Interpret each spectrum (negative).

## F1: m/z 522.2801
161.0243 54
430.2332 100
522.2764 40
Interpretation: C28H41O9-; most likely C28H42O9 as [M-H]-. No structure assigned. What was isolated is the M+1 isotope of that ion. Elutes at 5.2 min. CE 30.

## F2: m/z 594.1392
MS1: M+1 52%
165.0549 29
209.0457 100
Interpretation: Tentatively COC(=Cc1ccc(O)c(O)c1)C(=O)OCC1=C(C(=O)O)N2C(=O)C(NC(=O)CCCC(N)C(=O)O)(OC)C2SC1 (C25H29N3O12S, [M-H]-). This scan alone may not settle the call. Elutes at 5.2 min. CE 30.
Ranked candidates for C25H29N3O12S [M-H]-: 0.50 COC(=Cc1ccc(O)c(O)c1)C(=O)OCC1=C(C(=O)O)N2C(=O)C(NC(=O)CCCC(N)C(=O)O)(OC)C2SC1; 0.50 something else
Peak assignments: 209.0457 C10H9O5-; 165.0549 C9H9O3-

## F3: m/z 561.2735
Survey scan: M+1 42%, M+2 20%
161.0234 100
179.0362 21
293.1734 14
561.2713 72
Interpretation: C30H41O10-; most likely C30H42O10 as [M-H]-. No structure assigned. This scan alone may not settle the call. Elutes at 5.3 min. CE 30.
Peak assignments: 561.2713 C30H41O10- precursor; 161.0234 C9H5O3-

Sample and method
Sample origin: Ipomoea batatas
MS platform: Shimadzu LCMS-9030
Sample: material: leaves; strain: Jane; extract: 80% methanol; method: reversed-phase C18, negative mode, Shimadzu LCMS-9030 qTOF; number: 1
Title: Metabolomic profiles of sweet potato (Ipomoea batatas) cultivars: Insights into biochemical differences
